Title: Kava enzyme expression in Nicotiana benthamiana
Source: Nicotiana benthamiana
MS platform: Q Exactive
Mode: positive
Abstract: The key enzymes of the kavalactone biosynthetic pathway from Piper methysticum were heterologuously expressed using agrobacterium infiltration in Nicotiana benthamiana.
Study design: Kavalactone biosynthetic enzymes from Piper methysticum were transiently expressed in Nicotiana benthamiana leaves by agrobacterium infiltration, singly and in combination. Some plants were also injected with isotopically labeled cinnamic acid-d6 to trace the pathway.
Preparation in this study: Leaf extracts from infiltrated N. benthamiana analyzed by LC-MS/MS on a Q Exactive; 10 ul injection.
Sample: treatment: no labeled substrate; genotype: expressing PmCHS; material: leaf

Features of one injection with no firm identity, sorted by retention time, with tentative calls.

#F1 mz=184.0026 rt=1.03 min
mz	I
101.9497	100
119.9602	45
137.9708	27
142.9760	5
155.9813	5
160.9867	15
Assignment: Likely inorganic or metal-containing ion. Confidence 0.80.

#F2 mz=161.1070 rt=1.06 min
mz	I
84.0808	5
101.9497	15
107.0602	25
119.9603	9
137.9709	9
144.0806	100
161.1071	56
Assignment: [M+H]+ of C10H12N2, probably Anatabine, C1=CCC(c2cccnc2)NC1. Confidence 0.87.
Peak formulas, by exact mass: 161.1071 C10H13N2+ (precursor) | 144.0806 C10H10N+ (loss of NH3) | 107.0602 C6H7N2+ (loss of C4H6) | 84.0808 C5H10N+ (loss of C5H3N)
Possible structures for C10H12N2 [M+H]+ (probability): Anatabine, C1=CCC(c2cccnc2)NC1 0.87 | something else 0.13

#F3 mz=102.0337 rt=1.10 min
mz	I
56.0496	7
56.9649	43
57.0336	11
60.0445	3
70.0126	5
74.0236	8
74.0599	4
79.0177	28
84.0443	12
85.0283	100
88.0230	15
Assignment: No confident formula. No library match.

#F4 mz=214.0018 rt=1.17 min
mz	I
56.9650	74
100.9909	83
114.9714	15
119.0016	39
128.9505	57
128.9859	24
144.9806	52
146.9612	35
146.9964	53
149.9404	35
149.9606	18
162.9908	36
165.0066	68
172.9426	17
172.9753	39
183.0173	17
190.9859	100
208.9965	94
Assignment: Probably not a sample metabolite as such: calcium adduct ion, CaC6H8NO5+. Confidence 0.94.

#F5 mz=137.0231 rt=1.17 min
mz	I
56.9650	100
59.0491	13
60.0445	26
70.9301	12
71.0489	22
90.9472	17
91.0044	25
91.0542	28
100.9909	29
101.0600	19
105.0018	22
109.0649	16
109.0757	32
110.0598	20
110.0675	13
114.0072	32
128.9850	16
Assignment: Fragments with one fitting formula: 71.0489 C4H7O+, 60.0445 C2H6NO+, 59.0491 C3H7O+. No confident formula. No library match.

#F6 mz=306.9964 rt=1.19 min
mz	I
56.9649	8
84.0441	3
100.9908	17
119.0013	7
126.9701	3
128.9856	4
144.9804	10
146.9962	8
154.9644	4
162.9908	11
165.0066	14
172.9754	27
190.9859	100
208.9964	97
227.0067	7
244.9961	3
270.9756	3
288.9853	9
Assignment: Probably not a sample metabolite as such: calcium adduct ion, CaC8H11O10+. Confidence 0.92.

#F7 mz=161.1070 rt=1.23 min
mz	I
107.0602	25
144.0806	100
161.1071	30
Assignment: [M+H]+ of C10H12N2, probably Anatabine, C1=CCC(c2cccnc2)NC1. Confidence 0.90.
Peak formulas, by exact mass: 161.1071 C10H13N2+ (precursor) | 144.0806 C10H10N+ (loss of NH3) | 107.0602 C6H7N2+ (loss of C4H6)
Possible structures for C10H12N2 [M+H]+ (probability): Anatabine, C1=CCC(c2cccnc2)NC1 0.90 | something else 0.10

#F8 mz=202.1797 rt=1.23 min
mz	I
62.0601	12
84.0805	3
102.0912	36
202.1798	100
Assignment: [M+H]+ of C11H23NO2, probably 4-Hydroxy-1-(2-hydroxyethyl)-2,2,6,6-tetramethylpiperidine, CC1(C)CC(O)CC(C)(C)N1CCO. Likely class: Piperidines. Confidence 0.78.
Peak formulas, by exact mass: 202.1798 C11H24NO2+ (precursor) | 102.0912 C5H12NO+ | 84.0805 C5H10N+ tetrahydropyridinium (piperidine type) | 62.0601 C2H8NO+
Possible structures for C11H23NO2 [M+H]+ (probability): 4-Hydroxy-1-(2-hydroxyethyl)-2,2,6,6-tetramethylpiperidine, CC1(C)CC(O)CC(C)(C)N1CCO 0.78 | 1-(2-hydroxyethyl)-2,2,5,6-tetramethylpiperidin-4-ol, CC1C(O)CC(C)(C)N(CCO)C1C 0.04 | 1-(2-hydroxyethyl)-2,2,5,5-tetramethylpiperidin-4-ol, CC1(C)CN(CCO)C(C)(C)CC1O 0.04 | something else 0.14
